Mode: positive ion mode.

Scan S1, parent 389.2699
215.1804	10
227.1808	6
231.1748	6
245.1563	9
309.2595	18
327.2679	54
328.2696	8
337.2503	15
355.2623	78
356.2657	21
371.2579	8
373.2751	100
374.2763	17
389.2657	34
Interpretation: Ion formula C24H37O4+; adduct and structure open. This scan alone may not settle the call. Eluted at 230 s.

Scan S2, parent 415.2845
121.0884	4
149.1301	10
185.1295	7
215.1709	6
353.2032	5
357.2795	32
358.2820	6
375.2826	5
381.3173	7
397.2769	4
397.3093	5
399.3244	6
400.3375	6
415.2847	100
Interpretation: Ion formula probably C24H40NaO4+. This scan alone may not settle the call. Eluted at 233 s.

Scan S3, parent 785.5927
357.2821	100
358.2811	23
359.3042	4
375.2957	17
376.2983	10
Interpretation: Ion formula C48H81O8+; adduct and structure open. Eluted at 233 s.

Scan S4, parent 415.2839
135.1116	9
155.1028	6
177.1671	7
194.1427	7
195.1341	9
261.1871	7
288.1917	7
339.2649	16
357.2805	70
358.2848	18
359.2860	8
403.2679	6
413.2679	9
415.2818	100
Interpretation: Ion formula probably C24H40NaO4+. Confidence 0.66. Eluted at 235 s.
Peaks: 415.2818: precursor | 357.2805: C24H37O2+ | 195.1341: C10H20NaO2+ | 155.1028: C7H16NaO2+
Ranked candidates for C24H40O4 [M+Na]+: Deoxycholic acid, CC(CCC(=O)O)C1CCC2C3CCC4CC(O)CCC4(C)C3CC(O)C12C: 0.10 | something else: 0.90

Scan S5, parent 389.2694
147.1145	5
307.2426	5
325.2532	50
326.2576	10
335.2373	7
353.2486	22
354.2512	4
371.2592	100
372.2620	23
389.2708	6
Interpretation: [M+H]+ of C24H36O4; a weak lead is 3,12-Diketocholanic acid, CC(CCC(=O)O)C1CCC2C3CCC4CC(=O)CCC4(C)C3CC(=O)C12C or something close to it. Confidence 0.51. Eluted at 239 s.
Peaks: 389.2708: precursor | 371.2592: C24H35O3+ | 353.2486: C24H33O2+ | 335.2373: C24H31O+ | 325.2532: C23H33O+ | 307.2426: C23H31+ | 147.1145: C11H15+
Ranked candidates for C24H36O4 [M+H]+: 3,12-Diketocholanic acid, CC(CCC(=O)O)C1CCC2C3CCC4CC(=O)CCC4(C)C3CC(=O)C12C: 0.32 | 7,12-Dioxo-5beta-cholan-24-oic acid, CC(CCC(=O)O)C1CCC2C3C(=O)CC4CCCCC4(C)C3CC(=O)C12C: 0.05 | something else: 0.63

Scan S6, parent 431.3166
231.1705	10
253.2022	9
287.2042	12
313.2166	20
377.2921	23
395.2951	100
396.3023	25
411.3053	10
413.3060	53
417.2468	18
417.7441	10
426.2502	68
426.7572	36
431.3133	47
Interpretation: Ion formula probably C27H43O4+. Confidence 0.78. Eluted at 239 s.
Peaks: 431.3133: precursor | 413.3060: C27H41O3+ | 395.2951: C27H39O2+ | 313.2166: C21H29O2+

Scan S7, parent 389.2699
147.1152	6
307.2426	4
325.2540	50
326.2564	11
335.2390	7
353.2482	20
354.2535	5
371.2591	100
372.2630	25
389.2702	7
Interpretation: [M+H]+ of C24H36O4; a weak lead is 3,12-Diketocholanic acid, CC(CCC(=O)O)C1CCC2C3CCC4CC(=O)CCC4(C)C3CC(=O)C12C or something close to it. Confidence 0.51. Eluted at 240 s.
Peaks: 389.2702: precursor | 371.2591: C24H35O3+ | 353.2482: C24H33O2+ | 335.2390: C24H31O+ | 325.2540: C23H33O+ | 307.2426: C23H31+ | 147.1152: C11H15+
Ranked candidates for C24H36O4 [M+H]+: 3,12-Diketocholanic acid, CC(CCC(=O)O)C1CCC2C3CCC4CC(=O)CCC4(C)C3CC(=O)C12C: 0.32 | 7,12-Dioxo-5beta-cholan-24-oic acid, CC(CCC(=O)O)C1CCC2C3C(=O)CC4CCCCC4(C)C3CC(=O)C12C: 0.05 | something else: 0.63

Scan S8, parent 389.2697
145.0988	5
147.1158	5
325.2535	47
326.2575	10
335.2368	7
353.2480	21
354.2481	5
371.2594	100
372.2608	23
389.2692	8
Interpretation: [M+H]+ of C24H36O4; a weak lead is 3,12-Diketocholanic acid, CC(CCC(=O)O)C1CCC2C3CCC4CC(=O)CCC4(C)C3CC(=O)C12C or something close to it. Class: Steroids and steroid derivatives. Confidence 0.51. Eluted at 240 s.
Peaks: 389.2692: precursor | 371.2594: C24H35O3+ | 353.2480: C24H33O2+ | 335.2368: C24H31O+ | 325.2535: C23H33O+ | 147.1158: C11H15+
Ranked candidates for C24H36O4 [M+H]+: 3,12-Diketocholanic acid, CC(CCC(=O)O)C1CCC2C3CCC4CC(=O)CCC4(C)C3CC(=O)C12C: 0.32 | 7,12-Dioxo-5beta-cholan-24-oic acid, CC(CCC(=O)O)C1CCC2C3C(=O)CC4CCCCC4(C)C3CC(=O)C12C: 0.05 | something else: 0.63

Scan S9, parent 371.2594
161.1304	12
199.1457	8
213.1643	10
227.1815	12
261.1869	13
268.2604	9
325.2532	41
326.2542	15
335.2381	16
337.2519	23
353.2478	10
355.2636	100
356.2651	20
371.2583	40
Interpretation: Ion formula C24H35O3+; adduct and structure open. Eluted at 240 s.

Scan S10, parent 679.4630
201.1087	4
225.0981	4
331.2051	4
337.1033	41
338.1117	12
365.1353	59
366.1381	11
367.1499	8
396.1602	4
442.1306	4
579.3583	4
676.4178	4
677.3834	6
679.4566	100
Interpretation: Ion formula probably C33H68NaO12+. This ion alone may not settle the call. Eluted at 246 s.

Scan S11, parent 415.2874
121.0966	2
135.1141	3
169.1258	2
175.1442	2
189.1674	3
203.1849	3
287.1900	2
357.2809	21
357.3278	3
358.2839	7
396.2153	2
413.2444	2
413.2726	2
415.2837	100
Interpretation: Ion formula C26H39O4+; adduct and structure open. May be an in-source fragment. Eluted at 247 s.

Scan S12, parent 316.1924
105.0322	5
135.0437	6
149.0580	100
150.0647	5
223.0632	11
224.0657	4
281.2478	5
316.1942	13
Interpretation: Ion formula probably C19H26NO3+. This scan alone may not settle the call. Confidence 0.81. Eluted at 254 s.
Peaks: 149.0580: C9H9O2+ | 135.0437: C8H7O2+ | 105.0322: C7H5O+

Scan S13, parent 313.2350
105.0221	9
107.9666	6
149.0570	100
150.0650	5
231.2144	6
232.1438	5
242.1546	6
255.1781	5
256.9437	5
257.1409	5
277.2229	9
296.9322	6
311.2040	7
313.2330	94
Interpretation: Ion formula C18H33O4+; adduct and structure open. This scan alone may not settle the call. Some main peaks are unassigned, so the spectrum may be mixed. Eluted at 260 s.

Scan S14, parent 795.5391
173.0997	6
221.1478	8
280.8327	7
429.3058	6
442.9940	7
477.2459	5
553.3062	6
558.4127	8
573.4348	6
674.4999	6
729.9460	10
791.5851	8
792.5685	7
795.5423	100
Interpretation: Ion formula probably C39H80NaO14+. This ion alone may not settle the call. Eluted at 266 s.

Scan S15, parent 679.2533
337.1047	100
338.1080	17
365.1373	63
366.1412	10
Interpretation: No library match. Formula candidates: C40H39O10+, score 0.21. Eluted at 269 s.

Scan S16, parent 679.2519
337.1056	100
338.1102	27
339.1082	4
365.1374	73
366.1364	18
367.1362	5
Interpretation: Ion formula probably C38H40NaO10+. This ion alone may not settle the call. Confidence 0.56. Eluted at 269 s.

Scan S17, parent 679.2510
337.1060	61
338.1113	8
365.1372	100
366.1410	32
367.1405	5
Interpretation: Ion formula probably C38H40NaO10+. This ion alone may not settle the call. Confidence 0.69. Eluted at 274 s.

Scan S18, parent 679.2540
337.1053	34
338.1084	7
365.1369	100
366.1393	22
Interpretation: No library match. Formula candidates: C40H39O10+, score 0.14. Eluted at 275 s.

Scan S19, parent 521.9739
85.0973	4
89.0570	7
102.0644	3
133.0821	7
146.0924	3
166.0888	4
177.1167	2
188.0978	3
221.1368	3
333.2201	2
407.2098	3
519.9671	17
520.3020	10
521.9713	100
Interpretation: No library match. Formula: undetermined. By mass alone: 102.0644 C3H8N3O+. Eluted at 276 s.

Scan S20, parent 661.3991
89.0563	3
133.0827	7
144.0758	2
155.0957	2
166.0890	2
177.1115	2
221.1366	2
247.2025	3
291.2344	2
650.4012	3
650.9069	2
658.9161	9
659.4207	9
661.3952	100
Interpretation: Ion formula probably C30H61O15+. Eluted at 277 s.

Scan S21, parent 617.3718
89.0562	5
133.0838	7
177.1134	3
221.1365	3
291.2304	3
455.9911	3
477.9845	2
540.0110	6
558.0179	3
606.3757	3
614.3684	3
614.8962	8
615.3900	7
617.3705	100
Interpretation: Ion formula probably C28H57O14+. This scan alone may not settle the call. Eluted at 278 s.

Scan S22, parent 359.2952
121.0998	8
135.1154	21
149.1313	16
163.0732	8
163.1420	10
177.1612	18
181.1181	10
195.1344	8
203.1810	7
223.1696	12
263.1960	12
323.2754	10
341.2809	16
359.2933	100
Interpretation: Ion formula C24H39O2+; adduct and structure open. Eluted at 280 s.

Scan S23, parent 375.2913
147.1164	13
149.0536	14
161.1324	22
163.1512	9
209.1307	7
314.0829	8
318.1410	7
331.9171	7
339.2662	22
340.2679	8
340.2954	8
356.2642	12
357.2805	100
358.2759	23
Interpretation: Ion C24H39O3+, likely [M+H]+ of C24H38O3; structure open. Confidence 0.72. Eluted at 285 s.
Peaks: 357.2805: C24H37O2+ | 339.2662: C24H35O+ | 161.1324: C12H17+ | 147.1164: C11H15+

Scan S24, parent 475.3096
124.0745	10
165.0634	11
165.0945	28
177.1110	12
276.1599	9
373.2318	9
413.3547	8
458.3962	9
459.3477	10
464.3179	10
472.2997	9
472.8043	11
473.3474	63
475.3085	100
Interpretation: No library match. Formula: undetermined. Eluted at 285 s.

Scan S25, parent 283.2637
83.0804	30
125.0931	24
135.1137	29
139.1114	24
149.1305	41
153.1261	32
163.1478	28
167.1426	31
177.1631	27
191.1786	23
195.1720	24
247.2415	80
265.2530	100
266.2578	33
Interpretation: Ion C18H35O2+, likely [M+H]+ of C18H34O2; structure open. Confidence 0.83. Eluted at 286 s.
Peaks: 265.2530: C18H33O+ | 247.2415: C18H31+ | 195.1720: C13H23O+ | 167.1426: C11H19O+ | 153.1261: C10H17O+ | 149.1305: C11H17+ | 139.1114: C9H15O+

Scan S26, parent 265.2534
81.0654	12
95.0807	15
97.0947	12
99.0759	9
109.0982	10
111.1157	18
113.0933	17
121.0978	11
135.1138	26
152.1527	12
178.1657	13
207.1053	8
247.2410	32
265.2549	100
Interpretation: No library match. Formula: undetermined. Precursor loses H2O to 247.2410. By mass alone: 111.1157 C8H15+. Eluted at 286 s.

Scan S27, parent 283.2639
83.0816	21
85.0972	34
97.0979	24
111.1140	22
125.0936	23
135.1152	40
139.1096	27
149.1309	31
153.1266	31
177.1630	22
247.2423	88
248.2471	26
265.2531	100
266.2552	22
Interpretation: Likely the lipid FA 18:1 (C18H34O2, [M+H]+). Confidence 0.76. Eluted at 287 s.
Peaks: 265.2531: C18H33O+ | 247.2423: C18H31+ | 153.1266: C10H17O+ | 149.1309: C11H17+ | 139.1096: C9H15O+ | 135.1152: C10H15+

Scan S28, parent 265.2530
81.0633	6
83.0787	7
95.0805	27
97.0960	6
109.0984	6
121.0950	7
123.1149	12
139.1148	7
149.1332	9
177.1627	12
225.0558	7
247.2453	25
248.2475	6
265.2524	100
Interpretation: Ion formula probably C18H33O+. Eluted at 288 s.

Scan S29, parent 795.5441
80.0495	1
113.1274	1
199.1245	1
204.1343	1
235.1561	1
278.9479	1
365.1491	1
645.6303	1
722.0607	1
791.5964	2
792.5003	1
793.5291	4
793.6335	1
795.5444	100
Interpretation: Ion formula probably C39H80NaO14+. This ion alone may not settle the call. Eluted at 288 s.

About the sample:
Species: Homo sapiens
Instrument: maXis
Study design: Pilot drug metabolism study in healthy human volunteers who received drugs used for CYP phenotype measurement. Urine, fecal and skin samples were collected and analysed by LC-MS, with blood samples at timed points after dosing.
Clinical group: healthy
Material: feces
Project: DrugMetabolism
